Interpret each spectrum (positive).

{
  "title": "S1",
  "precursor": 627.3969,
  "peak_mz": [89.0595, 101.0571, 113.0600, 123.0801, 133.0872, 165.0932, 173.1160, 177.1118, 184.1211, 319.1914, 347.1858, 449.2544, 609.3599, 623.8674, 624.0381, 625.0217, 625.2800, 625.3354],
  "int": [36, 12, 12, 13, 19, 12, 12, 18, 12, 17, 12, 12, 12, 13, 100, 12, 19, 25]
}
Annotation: By mass alone: 113.0600 C6H9O2+, 89.0595 C4H9O2+. Commonly read as 89.0595 (polyethylene glycol unit), though other structures fit. Retention time: 4.5 min.

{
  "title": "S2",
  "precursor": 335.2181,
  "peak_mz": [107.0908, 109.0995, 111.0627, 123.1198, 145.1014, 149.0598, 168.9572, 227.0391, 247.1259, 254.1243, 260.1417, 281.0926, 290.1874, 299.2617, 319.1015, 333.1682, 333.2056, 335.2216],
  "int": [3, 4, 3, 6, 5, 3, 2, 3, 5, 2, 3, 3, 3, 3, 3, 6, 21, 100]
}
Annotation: No annotation. Retention time: 4.7 min.

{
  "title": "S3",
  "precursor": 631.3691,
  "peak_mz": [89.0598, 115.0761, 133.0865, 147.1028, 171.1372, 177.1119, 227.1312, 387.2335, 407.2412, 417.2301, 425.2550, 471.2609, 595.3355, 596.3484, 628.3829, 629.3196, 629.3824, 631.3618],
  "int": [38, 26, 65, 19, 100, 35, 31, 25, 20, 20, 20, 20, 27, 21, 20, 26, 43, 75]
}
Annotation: By mass alone: 89.0598 C4H9O2+. Commonly read as 89.0598 (polyethylene glycol unit), though other structures fit. Retention time: 4.9 min.

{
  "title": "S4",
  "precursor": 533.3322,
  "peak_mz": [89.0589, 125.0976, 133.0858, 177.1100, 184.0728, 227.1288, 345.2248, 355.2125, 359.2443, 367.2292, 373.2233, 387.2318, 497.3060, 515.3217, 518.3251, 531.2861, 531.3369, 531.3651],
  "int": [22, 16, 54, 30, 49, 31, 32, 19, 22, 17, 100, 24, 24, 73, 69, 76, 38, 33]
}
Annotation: Precursor loses H2O to 515.3217. By mass alone: 89.0589 C4H9O2+. Commonly read as 89.0589 (polyethylene glycol unit), though other structures fit. Retention time: 4.7 min.

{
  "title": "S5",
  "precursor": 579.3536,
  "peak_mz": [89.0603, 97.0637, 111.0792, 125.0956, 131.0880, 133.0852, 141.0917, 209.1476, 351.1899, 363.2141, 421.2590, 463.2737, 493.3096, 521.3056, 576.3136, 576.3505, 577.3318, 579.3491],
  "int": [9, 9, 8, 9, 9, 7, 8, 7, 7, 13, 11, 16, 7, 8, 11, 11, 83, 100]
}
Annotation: By mass alone: 89.0603 C4H9O2+. Retention time: 4.6 min.

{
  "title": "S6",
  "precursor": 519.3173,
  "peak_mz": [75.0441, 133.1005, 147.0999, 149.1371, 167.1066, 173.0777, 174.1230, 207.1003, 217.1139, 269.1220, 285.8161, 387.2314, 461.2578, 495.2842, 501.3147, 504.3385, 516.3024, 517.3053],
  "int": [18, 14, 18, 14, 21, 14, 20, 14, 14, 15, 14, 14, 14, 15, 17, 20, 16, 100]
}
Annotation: By mass alone: 174.1230 C7H16N3O2+, 75.0441 C3H7O2+. Retention time: 4.5 min.

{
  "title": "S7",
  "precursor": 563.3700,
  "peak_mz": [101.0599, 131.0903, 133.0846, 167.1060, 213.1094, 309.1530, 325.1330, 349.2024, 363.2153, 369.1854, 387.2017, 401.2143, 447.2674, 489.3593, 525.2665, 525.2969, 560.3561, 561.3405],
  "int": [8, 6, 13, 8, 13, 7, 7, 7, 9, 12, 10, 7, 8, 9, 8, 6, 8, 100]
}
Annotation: By mass alone: 101.0599 C5H9O2+. Retention time: 4.5 min.

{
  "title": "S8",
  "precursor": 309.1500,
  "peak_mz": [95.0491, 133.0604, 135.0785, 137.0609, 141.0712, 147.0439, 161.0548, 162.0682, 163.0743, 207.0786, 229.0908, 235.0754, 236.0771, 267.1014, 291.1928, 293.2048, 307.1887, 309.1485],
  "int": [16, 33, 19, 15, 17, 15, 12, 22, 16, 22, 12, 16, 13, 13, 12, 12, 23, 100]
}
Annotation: Composition C20H21O3+; not identified further. This scan alone may not settle the call. Retention time: 4.6 min.

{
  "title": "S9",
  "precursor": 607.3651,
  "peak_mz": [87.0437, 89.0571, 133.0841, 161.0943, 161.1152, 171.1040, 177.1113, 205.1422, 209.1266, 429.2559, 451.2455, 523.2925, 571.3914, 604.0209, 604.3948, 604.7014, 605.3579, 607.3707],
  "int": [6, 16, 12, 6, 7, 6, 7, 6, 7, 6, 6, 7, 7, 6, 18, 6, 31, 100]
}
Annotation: By mass alone: 87.0437 C4H7O2+. Retention time: 4.8 min.

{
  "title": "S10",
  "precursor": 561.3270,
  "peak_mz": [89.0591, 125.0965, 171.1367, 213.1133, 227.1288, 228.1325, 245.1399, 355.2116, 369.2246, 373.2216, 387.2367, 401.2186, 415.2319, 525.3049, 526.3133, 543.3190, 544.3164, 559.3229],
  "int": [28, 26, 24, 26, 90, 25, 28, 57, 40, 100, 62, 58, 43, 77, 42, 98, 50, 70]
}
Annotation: Composition C28H49O11+; not identified further. This scan alone may not settle the call. Retention time: 4.8 min.

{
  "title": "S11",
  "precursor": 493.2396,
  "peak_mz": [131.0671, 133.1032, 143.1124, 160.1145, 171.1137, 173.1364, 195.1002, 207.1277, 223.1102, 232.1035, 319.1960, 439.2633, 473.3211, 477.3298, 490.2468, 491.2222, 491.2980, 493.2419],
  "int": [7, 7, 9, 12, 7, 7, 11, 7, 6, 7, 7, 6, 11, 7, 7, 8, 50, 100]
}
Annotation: Best ion formula, uncertain: C24H38NaO9+. Another ion of the same compound would help confirm this. Retention time: 4.6 min.

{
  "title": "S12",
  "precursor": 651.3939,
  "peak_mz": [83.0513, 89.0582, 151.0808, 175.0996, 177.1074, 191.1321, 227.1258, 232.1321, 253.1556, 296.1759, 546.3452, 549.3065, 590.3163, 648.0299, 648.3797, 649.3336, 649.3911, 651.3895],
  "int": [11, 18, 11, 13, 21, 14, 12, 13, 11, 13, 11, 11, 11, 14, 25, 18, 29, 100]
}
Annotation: Best ion formula, uncertain: C36H59O8S+. This scan alone may not settle the call. Some main peaks are unassigned, so the spectrum may be mixed. Retention time: 4.9 min.

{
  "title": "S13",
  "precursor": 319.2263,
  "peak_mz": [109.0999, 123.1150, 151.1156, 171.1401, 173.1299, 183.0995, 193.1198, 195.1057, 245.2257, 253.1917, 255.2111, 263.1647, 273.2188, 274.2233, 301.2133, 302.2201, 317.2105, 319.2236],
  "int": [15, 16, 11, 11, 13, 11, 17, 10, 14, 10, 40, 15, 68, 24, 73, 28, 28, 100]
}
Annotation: Precursor loses CH2O2 + H2O to 255.2111, C2H2O3 to 245.2257. Retention time: 4.6 min.

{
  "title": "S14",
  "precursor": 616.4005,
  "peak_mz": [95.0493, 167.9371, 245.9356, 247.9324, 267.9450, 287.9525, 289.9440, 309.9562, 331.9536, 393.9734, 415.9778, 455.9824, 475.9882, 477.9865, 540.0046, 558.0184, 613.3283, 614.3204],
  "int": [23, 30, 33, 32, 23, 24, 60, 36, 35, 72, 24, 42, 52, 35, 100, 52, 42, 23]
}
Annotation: By mass alone: 95.0493 C6H7O+. Retention time: 4.5 min.

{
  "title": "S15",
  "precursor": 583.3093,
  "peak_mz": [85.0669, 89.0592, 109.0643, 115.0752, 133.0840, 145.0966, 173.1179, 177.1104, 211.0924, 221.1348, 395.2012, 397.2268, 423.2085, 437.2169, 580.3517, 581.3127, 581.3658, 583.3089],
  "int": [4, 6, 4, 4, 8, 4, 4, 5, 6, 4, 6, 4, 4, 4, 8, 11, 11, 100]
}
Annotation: Composition C28H48NaO11+; not identified further. Another ion of the same compound would help confirm this. Retention time: 4.8 min.

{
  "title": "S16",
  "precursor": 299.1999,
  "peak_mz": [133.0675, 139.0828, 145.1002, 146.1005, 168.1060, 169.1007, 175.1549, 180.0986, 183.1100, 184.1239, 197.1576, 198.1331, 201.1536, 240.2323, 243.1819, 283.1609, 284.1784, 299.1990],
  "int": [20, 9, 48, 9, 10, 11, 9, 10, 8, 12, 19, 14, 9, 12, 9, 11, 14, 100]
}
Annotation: Best ion formula, uncertain: C20H27O2+. Retention time: 4.8 min.

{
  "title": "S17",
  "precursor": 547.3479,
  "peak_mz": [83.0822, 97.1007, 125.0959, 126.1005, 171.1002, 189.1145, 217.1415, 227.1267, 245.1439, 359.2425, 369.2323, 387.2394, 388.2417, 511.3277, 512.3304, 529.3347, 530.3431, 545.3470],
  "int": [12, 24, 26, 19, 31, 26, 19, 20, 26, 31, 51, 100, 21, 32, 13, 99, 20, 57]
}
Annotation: Composition C28H51O10+; not identified further. This scan alone may not settle the call. Retention time: 4.9 min.

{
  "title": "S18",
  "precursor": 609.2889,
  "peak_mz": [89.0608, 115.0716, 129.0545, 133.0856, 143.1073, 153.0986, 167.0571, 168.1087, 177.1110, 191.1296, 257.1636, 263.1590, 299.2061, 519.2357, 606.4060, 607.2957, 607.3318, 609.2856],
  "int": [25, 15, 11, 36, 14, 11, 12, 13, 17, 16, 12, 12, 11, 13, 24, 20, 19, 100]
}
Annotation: By mass alone: 129.0545 C6H9O3+. Retention time: 4.8 min.

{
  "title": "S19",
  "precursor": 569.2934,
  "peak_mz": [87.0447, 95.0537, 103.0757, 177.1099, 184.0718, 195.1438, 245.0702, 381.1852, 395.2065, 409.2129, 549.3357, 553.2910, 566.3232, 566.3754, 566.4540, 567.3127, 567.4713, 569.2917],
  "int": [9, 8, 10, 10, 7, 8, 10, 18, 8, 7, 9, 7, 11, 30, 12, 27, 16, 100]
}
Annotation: By mass alone: 103.0757 C5H11O2+, 87.0447 C4H7O2+. Retention time: 4.6 min.

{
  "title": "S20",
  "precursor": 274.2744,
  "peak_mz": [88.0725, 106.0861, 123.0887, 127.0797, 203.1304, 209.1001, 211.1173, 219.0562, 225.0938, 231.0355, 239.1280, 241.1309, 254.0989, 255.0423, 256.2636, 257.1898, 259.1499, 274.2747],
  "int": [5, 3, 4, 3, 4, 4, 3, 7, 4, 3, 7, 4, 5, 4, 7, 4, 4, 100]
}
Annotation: Best ion formula, uncertain: C16H36NO2+. Retention time: 4.6 min.

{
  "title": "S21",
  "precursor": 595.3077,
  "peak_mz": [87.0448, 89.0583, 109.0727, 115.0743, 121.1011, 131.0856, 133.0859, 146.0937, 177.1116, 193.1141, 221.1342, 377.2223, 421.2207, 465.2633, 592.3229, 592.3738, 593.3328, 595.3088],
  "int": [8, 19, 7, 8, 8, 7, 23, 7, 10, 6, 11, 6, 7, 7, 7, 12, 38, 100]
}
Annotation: Best ion formula, uncertain: C29H48NaO11+. Another ion of the same compound would help confirm this. Retention time: 4.8 min.

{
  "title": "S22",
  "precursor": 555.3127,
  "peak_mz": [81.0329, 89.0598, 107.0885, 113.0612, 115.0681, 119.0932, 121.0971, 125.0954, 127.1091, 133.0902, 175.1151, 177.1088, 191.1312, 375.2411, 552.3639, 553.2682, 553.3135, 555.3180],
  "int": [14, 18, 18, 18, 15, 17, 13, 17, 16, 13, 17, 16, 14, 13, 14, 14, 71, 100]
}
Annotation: By mass alone: 121.0971 C4H13N2O2+, 89.0598 C4H9O2+. Commonly read as 89.0598 (polyethylene glycol unit), though other structures fit. Retention time: 4.7 min.

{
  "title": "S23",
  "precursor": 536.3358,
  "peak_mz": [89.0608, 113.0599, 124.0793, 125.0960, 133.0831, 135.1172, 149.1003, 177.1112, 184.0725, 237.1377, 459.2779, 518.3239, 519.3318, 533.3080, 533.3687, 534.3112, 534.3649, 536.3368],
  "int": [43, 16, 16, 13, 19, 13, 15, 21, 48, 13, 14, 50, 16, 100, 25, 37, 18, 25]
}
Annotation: Composition C26H51NO8P+; not identified further. This scan alone may not settle the call. Retention time: 4.7 min.

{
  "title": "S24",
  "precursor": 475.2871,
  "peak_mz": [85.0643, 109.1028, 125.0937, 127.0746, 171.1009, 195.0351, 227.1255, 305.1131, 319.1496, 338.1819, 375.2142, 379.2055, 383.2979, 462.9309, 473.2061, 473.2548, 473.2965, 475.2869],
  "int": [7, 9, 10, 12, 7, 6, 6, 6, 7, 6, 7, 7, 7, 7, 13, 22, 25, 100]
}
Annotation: Best ion formula, uncertain: C28H40FO5+. This scan alone may not settle the call. Retention time: 4.8 min.

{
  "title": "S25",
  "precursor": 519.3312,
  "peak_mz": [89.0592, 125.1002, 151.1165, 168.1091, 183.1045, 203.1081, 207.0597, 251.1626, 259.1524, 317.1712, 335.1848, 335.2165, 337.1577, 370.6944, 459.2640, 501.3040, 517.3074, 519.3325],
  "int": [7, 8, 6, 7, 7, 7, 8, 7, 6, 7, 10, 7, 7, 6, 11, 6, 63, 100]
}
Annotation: Best ion formula, uncertain: C30H47O7+. Retention time: 4.5 min.
